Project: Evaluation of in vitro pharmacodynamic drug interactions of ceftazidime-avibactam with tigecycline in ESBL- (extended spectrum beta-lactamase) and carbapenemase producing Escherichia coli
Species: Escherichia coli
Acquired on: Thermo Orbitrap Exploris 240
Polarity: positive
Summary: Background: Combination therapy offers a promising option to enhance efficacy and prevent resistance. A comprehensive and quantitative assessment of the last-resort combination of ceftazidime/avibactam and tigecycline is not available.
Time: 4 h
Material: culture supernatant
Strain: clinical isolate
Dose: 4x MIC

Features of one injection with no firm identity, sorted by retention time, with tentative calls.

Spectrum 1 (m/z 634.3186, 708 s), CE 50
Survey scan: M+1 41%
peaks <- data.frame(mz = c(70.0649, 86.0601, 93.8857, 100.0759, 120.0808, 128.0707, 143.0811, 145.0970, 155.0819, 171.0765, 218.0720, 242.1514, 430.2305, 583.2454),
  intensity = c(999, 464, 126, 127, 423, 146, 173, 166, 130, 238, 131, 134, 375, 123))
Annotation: C29H44N7O9+; most likely C29H43N7O9 as [M+H]+. No structure assigned. Confidence 0.85.
Annotated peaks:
70.0649 = C4H8N+
86.0601 = C4H8NO+
100.0759 = C5H10NO+
120.0808 = C8H10N+
128.0707 = C6H10NO2+
143.0811 = C6H11N2O2+
145.0970 = C6H13N2O2+
155.0819 = C7H11N2O2+
171.0765 = C7H11N2O3+

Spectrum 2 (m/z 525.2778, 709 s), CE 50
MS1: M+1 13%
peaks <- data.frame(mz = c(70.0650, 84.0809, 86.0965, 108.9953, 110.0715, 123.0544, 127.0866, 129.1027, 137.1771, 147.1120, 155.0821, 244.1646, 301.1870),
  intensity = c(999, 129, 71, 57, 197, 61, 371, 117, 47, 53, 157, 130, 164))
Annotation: C22H37N8O7+; most likely C22H36N8O7 as [M+H]+. No structure assigned. Class: Polypeptides. Confidence 0.84.
Annotated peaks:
70.0650 = C4H8N+
84.0809 = C5H10N+
86.0965 = C5H12N+
110.0715 = C5H8N3+
123.0544 = C6H7N2O+
127.0866 = C6H11N2O+
129.1027 = C6H13N2O+
147.1120 = C6H15N2O2+
155.0821 = C7H11N2O2+
244.1646 = C11H22N3O3+
301.1870 = C13H25N4O4+

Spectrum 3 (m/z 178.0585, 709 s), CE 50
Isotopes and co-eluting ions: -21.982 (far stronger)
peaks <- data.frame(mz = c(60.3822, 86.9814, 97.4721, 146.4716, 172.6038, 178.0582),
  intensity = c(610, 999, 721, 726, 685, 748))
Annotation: Tentative composition C6H9N3NaO2+. This ion alone may not settle the call. Some main peaks are unassigned, so the spectrum may be mixed.

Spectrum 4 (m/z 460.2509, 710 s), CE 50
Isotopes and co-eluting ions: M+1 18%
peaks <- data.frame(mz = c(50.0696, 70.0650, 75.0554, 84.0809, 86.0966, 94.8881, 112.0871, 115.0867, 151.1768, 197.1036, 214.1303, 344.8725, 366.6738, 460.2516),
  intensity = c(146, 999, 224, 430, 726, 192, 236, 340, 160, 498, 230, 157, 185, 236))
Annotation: C18H34N7O7+; most likely C18H33N7O7 as [M+H]+. No structure assigned. Confidence 0.73.
Annotated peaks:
70.0650 = C4H8N+
75.0554 = C2H7N2O+
84.0809 = C5H10N+
86.0966 = C5H12N+
112.0871 = C5H10N3+
115.0867 = C5H11N2O+
197.1036 = C8H13N4O2+
214.1303 = C8H16N5O2+
460.2516 = C18H34N7O7+ (precursor)

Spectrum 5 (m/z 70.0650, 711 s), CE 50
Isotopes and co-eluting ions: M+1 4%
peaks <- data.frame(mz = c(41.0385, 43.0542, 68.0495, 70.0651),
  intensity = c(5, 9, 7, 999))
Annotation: Composition C4H8N+; not identified further. Possibly formed in the source. Confidence 0.99.
Annotated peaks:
41.0385 = C3H5+ loss of CH3N
43.0542 = C3H7+ loss of HCN
70.0651 = C4H8N+ (precursor)

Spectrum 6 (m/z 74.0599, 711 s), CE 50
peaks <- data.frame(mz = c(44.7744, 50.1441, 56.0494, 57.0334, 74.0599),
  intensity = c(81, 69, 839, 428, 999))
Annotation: Composition C3H8NO+; not identified further. Possibly formed in the source. Confidence 1.00. The spectrum may be mixed.
Annotated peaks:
56.0494 = C3H6N+ loss of H2O
57.0334 = C3H5O+ loss of NH3
74.0599 = C3H8NO+ (precursor)

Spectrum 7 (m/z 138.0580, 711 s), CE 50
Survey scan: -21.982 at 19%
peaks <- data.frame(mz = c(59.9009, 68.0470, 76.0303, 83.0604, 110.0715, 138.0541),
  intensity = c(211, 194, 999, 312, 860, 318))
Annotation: Unassigned.

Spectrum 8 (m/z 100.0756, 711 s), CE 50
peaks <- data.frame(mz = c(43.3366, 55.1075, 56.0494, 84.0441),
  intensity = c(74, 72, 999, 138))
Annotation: Composition C5H10NO+; not identified further. Confidence 0.99.
Annotated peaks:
56.0494 = C3H6N+ loss of C2H4O
84.0441 = C4H6NO+ loss of CH4

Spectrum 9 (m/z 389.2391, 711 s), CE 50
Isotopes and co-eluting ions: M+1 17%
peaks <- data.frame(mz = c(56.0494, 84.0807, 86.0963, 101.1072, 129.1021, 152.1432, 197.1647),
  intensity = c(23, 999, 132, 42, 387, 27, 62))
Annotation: [M+H]+ of C17H32N4O6; a weak lead is Lys-Ile-Glu, CCC(C)C(NC(=O)C(N)CCCCN)C(=O)NC(CCC(=O)O)C(=O)O or something close to it. Class: Polypeptides. Confidence 0.51.
Ranked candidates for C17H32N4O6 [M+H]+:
Lys-Ile-Glu, CCC(C)C(NC(=O)C(N)CCCCN)C(=O)NC(CCC(=O)O)C(=O)O 30%
Lys-Leu-Glu, CC(C)CC(NC(=O)C(N)CCCCN)C(=O)NC(CCC(=O)O)C(=O)O 11%
none of these 59%
Annotated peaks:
84.0807 = C5H10N+
86.0963 = C5H12N+
101.1072 = C5H13N2+
129.1021 = C6H13N2O+
197.1647 = C11H21N2O+

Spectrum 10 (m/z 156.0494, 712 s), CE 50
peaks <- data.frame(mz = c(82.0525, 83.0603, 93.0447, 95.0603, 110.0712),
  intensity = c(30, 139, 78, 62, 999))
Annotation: No confident match or formula. The spectrum may be mixed.

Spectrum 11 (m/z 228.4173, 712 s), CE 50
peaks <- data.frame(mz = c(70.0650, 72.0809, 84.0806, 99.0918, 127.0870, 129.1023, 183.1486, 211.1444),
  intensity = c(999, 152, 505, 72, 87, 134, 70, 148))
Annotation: Unknown. The spectrum may be mixed.

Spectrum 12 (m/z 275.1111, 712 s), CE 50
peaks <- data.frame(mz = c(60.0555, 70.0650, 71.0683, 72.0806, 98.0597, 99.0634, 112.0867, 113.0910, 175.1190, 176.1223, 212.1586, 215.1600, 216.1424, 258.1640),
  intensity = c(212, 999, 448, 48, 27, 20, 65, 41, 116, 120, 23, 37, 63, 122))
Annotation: Likely Pro-His, O=C(O)C(Cc1cnc[nH]1)NC(=O)C1CCCN1 or a close isomer (C11H16N4O3, [M+Na]+). Class: Carboxylic acids and derivatives. This ion alone may not settle the call. Confidence 0.73. The spectrum may be mixed.
Annotated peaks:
70.0650 = C4H8N+
72.0806 = C4H10N+
112.0867 = C5H10N3+

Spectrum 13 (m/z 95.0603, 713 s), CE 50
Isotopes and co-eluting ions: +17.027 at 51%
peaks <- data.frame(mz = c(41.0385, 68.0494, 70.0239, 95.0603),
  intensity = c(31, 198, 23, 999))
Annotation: C5H7N2+; most likely C5H6N2 as [M+H]+. No structure assigned. Confidence 0.85.
Ranked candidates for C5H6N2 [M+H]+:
1-Vinylimidazole, C=Cn1ccnc1 16%
3-Pyridinamine, Nc1cccnc1 4%
none of these 80%
Annotated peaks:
41.0385 = C3H5+ loss of C2H2N2
68.0494 = C4H6N+ loss of HCN
95.0603 = C5H7N2+ (precursor)

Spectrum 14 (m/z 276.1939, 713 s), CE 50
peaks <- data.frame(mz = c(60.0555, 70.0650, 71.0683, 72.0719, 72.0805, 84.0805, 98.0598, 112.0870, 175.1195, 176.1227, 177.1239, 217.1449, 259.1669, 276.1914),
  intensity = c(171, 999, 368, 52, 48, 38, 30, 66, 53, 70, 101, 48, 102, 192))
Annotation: C11H24N5O3+; most likely C11H23N5O3 as [M+H]+. No structure assigned. What was isolated is the M+2 isotope of that ion. Confidence 0.79. The spectrum may be mixed.

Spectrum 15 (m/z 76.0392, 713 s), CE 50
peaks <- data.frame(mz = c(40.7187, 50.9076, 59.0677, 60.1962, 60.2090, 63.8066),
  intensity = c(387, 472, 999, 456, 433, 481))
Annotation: Tentative composition C2H6NO2+. A better scan would help confirm this. Some main peaks are unassigned, so the spectrum may be mixed.

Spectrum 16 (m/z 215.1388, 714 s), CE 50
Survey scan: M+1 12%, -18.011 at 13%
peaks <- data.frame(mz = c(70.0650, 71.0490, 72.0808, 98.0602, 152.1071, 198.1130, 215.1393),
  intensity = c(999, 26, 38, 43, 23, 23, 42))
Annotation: Likely H-Pro-Val-OH, CC(C)C(NC(=O)C1CCCN1)C(=O)O or a close isomer (C10H18N2O3, [M+H]+). Class: Carboxylic acids and derivatives. Confidence 0.77.
Ranked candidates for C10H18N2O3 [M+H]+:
H-Pro-Val-OH, CC(C)C(NC(=O)C1CCCN1)C(=O)O 77%
none of these 23%
Annotated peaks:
70.0650 = C4H8N+
98.0602 = C5H8NO+
215.1393 = C10H19N2O3+ (precursor)

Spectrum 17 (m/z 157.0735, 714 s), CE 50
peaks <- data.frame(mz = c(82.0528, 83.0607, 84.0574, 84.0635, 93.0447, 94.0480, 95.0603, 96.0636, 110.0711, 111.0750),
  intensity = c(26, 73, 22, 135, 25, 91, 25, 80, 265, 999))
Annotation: Low-mass fragments fit 110.0711 C5H8N3+, 83.0607 C4H7N2+. Commonly read as 110.0711 (histidine immonium), though other structures fit. The spectrum may be mixed.

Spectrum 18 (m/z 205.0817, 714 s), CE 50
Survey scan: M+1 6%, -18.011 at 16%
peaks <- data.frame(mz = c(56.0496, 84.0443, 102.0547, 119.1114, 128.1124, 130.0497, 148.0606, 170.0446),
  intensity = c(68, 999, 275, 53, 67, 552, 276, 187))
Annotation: [M+H]+ of C7H12N2O5; a weak lead is glycyl-glutamate, NCC(=O)NC(CCC(=O)O)C(=O)O or something close to it. Class: Carboxylic acids and derivatives. Confidence 0.69.
Ranked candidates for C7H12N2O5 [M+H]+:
glycyl-glutamate, NCC(=O)NC(CCC(=O)O)C(=O)O 69%
none of these 31%
Annotated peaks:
56.0496 = C3H6N+
84.0443 = C4H6NO+
102.0547 = C4H8NO2+
130.0497 = C5H8NO3+ loss of C2H5NO2
148.0606 = C5H10NO4+ loss of C2H3NO
170.0446 = C7H8NO4+ loss of H2O + NH3

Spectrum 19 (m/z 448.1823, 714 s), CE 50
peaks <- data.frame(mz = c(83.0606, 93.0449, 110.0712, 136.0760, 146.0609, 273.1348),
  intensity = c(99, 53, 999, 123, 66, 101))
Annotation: [M+H]+ of C20H25N5O7; a weak lead is NC(Cc1cnc[nH]1)C(=O)NC(Cc1ccc(O)cc1)C(=O)NC(CCC(=O)O)C(=O)O or something close to it. Class: Polypeptides. Confidence 0.68.
Ranked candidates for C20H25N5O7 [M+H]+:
NC(Cc1cnc[nH]1)C(=O)NC(Cc1ccc(O)cc1)C(=O)NC(CCC(=O)O)C(=O)O 68%
none of these 32%
Annotated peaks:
83.0606 = C4H7N2+
93.0449 = C5H5N2+
110.0712 = C5H8N3+
136.0760 = C8H10NO+
146.0609 = C9H8NO+
273.1348 = C14H17N4O2+

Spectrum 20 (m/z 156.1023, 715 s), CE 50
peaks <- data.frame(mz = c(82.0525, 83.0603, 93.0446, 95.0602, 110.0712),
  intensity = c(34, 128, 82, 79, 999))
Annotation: Low-mass fragments fit 110.0712 C5H8N3+, 95.0602 C5H7N2+, 83.0603 C4H7N2+. Commonly read as 110.0712 (histidine immonium), though other structures fit. The spectrum may be mixed.

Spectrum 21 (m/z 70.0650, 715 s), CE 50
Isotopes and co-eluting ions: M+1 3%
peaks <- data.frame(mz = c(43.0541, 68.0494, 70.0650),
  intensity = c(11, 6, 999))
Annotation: Composition C4H8N+; not identified further. Confidence 0.99.
Annotated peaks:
43.0541 = C3H7+ loss of HCN
70.0650 = C4H8N+ (precursor)

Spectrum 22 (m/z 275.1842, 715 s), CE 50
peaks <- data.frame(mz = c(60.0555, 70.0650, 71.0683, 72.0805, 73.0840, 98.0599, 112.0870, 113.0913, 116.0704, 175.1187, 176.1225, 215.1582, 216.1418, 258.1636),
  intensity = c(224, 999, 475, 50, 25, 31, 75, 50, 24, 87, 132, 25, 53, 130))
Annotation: Low-mass fragments fit 112.0870 C5H10N3+, 72.0805 C4H10N+, 70.0650 C4H8N+. Commonly read as 70.0650 (proline immonium), though other structures fit. The spectrum may be mixed.

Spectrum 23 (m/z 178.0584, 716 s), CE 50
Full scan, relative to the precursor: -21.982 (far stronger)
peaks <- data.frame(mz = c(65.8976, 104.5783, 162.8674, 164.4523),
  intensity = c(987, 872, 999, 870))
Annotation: Composition C6H9N3NaO2+; not identified further. This ion alone may not settle the call. Some main peaks are unassigned, so the spectrum may be mixed.

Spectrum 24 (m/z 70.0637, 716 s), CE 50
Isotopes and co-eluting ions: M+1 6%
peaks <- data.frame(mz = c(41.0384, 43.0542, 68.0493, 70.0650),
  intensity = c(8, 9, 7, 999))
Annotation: Tentative composition C4H8N+. Confidence 0.88.
Annotated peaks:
41.0384 = C3H5+ loss of CH3N
43.0542 = C3H7+ loss of HCN
70.0650 = C4H8N+ (precursor)

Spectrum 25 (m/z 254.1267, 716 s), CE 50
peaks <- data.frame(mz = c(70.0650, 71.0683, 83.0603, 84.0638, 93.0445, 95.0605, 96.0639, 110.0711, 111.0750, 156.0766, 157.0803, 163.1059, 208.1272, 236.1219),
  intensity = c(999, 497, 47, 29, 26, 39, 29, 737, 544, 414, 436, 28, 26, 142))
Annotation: Low-mass fragments fit 110.0711 C5H8N3+, 70.0650 C4H8N+. Commonly read as 110.0711 (histidine immonium), 70.0650 (proline immonium), though other structures fit. The spectrum may be mixed.

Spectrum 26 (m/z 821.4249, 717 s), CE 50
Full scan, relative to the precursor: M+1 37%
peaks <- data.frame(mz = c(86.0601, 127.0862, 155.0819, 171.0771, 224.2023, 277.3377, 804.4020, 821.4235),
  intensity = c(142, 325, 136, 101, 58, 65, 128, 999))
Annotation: Low-mass fragments fit 127.0862 C6H11N2O+, 86.0601 C4H8NO+.

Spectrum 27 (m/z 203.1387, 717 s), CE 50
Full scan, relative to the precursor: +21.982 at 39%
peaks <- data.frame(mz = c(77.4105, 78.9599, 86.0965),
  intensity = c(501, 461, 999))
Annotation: C9H19N2O3+; most likely C9H18N2O3 as [M+H]+. No structure assigned. Class: Carboxylic acids and derivatives. A better scan would help confirm this. Confidence 0.92.
Ranked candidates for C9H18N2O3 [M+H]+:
Ala-Leu, CC(C)CC(NC(=O)C(C)N)C(=O)O 48%
Ala-Ile, CCC(C)C(NC(=O)C(C)N)C(=O)O 9%
none of these 43%
Annotated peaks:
86.0965 = C5H12N+

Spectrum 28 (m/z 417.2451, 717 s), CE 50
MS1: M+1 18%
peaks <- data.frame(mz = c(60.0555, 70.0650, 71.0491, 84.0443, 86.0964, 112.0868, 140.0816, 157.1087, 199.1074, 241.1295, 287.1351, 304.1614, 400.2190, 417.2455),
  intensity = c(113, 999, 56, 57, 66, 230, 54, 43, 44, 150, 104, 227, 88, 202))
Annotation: [M+H]+ of C17H32N6O6; a weak lead is Arg-Glu-Ile, CCC(C)C(NC(=O)C(CCC(=O)O)NC(=O)C(N)CCCN=C(N)N)C(=O)O or something close to it. Confidence 0.52.
Ranked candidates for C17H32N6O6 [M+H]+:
Arg-Glu-Ile, CCC(C)C(NC(=O)C(CCC(=O)O)NC(=O)C(N)CCCN=C(N)N)C(=O)O 18%
Arg-Glu-Leu, CC(C)CC(NC(=O)C(CCC(=O)O)NC(=O)C(N)CCCN=C(N)N)C(=O)O 11%
none of these 71%
Annotated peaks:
70.0650 = C4H8N+
71.0491 = C4H7O+
84.0443 = C4H6NO+
86.0964 = C5H12N+
112.0868 = C5H10N3+
140.0816 = C6H10N3O+
157.1087 = C6H13N4O+
199.1074 = C9H15N2O3+
241.1295 = C10H17N4O3+
287.1351 = C11H19N4O5+
304.1614 = C11H22N5O5+
400.2190 = C17H30N5O6+ loss of NH3
417.2455 = C17H33N6O6+ (precursor)

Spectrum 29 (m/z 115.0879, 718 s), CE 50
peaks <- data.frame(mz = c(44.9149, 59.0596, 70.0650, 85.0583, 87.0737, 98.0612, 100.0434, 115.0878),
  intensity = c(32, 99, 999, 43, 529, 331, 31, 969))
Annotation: Neutral losses: NH3 to 98.0612. Low-mass fragments fit 70.0650 C4H8N+. Commonly read as 70.0650 (proline immonium), though other structures fit.
